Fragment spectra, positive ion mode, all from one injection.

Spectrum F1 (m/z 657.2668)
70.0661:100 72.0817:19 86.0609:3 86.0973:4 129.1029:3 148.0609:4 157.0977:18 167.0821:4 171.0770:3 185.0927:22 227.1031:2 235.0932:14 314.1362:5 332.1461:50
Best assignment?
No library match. No formula scored well. By mass alone: 157.0977 C7H13N2O2+, 72.0817 C4H10N+. Eluted at 3.8 min.

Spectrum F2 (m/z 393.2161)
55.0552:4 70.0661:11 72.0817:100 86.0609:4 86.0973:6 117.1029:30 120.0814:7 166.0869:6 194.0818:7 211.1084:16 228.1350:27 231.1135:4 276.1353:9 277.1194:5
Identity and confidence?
Likely Val-Gln-Phe, CC(C)C(N)C(=O)NC(CCC(N)=O)C(=O)NC(Cc1ccccc1)C(=O)O or a close isomer (C19H28N4O5, [M+H]+). Eluted at 3.4 min.
Structure candidates for C19H28N4O5 [M+H]+, most likely first: Val-Gln-Phe, CC(C)C(N)C(=O)NC(CCC(N)=O)C(=O)NC(Cc1ccccc1)C(=O)O 75%; not listed 25%
Assigned peaks: 277.1194 C14H17N2O4+ (loss of C5H12N2O); 276.1353 C14H18N3O3+ (loss of C5H11NO2); 228.1350 C10H18N3O3+ (loss of C9H11NO2); 211.1084 C10H15N2O3+ (loss of C9H14N2O2); 194.0818 C10H12NO3+ (loss of C9H17N3O2); 166.0869 C9H12NO2+; 120.0814 C8H10N+; 117.1029 C5H13N2O+; 86.0973 C5H12N+; 86.0609 C4H8NO+; 72.0817 C4H10N+; 70.0661 C4H8N+; 55.0552 C4H7+

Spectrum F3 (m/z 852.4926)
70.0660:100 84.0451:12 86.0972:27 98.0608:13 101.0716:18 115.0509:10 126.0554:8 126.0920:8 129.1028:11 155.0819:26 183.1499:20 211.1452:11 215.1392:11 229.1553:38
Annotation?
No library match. No formula scored well. By mass alone: 155.0819 C7H11N2O2+, 129.1028 C6H13N2O+, 126.0920 C7H12NO+, 126.0554 C6H8NO2+, 115.0509 C4H7N2O2+, 101.0716 C4H9N2O+, 98.0608 C5H8NO+, 86.0972 C5H12N+, 84.0451 C4H6NO+, 70.0660 C4H8N+. Commonly read as 86.0972 (leucine or isoleucine immonium), 70.0660 (proline immonium), though other structures fit. Eluted at 4.3 min.

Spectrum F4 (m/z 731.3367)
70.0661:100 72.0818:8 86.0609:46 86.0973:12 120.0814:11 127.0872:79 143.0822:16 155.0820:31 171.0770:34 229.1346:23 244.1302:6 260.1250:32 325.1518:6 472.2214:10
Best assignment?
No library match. No formula scored well. By mass alone: 171.0770 C7H11N2O3+, 155.0820 C7H11N2O2+, 143.0822 C6H11N2O2+, 127.0872 C6H11N2O+, 120.0814 C8H10N+, 86.0973 C5H12N+, 86.0609 C4H8NO+. Eluted at 3.9 min.

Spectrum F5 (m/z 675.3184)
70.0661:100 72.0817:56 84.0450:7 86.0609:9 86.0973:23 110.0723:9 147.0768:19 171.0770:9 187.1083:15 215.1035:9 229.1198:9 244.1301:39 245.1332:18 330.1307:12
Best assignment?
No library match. No formula scored well. By mass alone: 171.0770 C7H11N2O3+, 147.0768 C5H11N2O3+, 86.0973 C5H12N+, 86.0609 C4H8NO+, 84.0450 C4H6NO+. Commonly read as 86.0973 (leucine or isoleucine immonium), though other structures fit. Eluted at 3.7 min.

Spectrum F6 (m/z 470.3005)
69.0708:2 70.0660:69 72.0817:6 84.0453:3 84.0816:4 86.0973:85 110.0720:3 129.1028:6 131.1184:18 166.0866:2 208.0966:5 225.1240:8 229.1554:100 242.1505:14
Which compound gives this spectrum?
[M+H]+ of C22H39N5O6; a weak lead is CCC(C)C(NC(=O)C1CCCN1C(=O)C(CCC(N)=O)NC(=O)C(N)CC(C)C)C(=O)O or something close to it. Eluted at 3.6 min.
Assigned peaks: 242.1505 C11H20N3O3+; 229.1554 C11H21N2O3+; 225.1240 C11H17N2O3+; 131.1184 C6H15N2O+; 129.1028 C6H13N2O+; 86.0973 C5H12N+; 84.0816 C5H10N+; 72.0817 C4H10N+; 70.0660 C4H8N+

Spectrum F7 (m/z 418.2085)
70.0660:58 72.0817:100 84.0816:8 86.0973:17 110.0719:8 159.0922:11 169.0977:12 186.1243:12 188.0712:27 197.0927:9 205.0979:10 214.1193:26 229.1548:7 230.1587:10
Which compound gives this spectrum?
[M+H]+ of C20H27N5O5; a weak lead is CC(C)C(N)C(=O)NC(CC(N)=O)C(=O)NC(Cc1c[nH]c2ccccc12)C(=O)O or something close to it. Eluted at 3.9 min.
Structure candidates for C20H27N5O5 [M+H]+, most likely first: CC(C)C(N)C(=O)NC(CC(N)=O)C(=O)NC(Cc1c[nH]c2ccccc12)C(=O)O 68%; not listed 32%
Assigned peaks: 229.1548 C11H21N2O3+ (loss of C9H7N3O2); 214.1193 C9H16N3O3+; 205.0979 C11H13N2O2+; 197.0927 C9H13N2O3+; 188.0712 C11H10NO2+; 186.1243 C8H16N3O2+; 169.0977 C8H13N2O2+; 159.0922 C10H11N2+; 110.0719 C5H8N3+; 86.0973 C5H12N+; 84.0816 C5H10N+; 72.0817 C4H10N+; 70.0660 C4H8N+

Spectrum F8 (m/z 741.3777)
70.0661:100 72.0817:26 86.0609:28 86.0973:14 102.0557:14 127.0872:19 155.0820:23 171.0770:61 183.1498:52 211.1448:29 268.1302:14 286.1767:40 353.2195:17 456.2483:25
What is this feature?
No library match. No formula scored well. By mass alone: 171.0770 C7H11N2O3+, 155.0820 C7H11N2O2+, 127.0872 C6H11N2O+, 102.0557 C4H8NO2+, 86.0973 C5H12N+, 86.0609 C4H8NO+. Eluted at 3.5 min.

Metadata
Sample origin: Bifidobacterium longum
Mass spectrometer: Q Exactive
Study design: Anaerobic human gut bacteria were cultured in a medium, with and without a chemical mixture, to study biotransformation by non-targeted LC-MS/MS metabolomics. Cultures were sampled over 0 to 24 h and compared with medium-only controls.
Sample: method: C18 reverse phase, positive ESI, Q Exactive; treatment: chemical mixture added; extract: methanol-water 1:1; time: 24 h; strain: ATCC 15697
Dataset: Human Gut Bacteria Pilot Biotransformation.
Tags: biotransformation, hamburger
Accession: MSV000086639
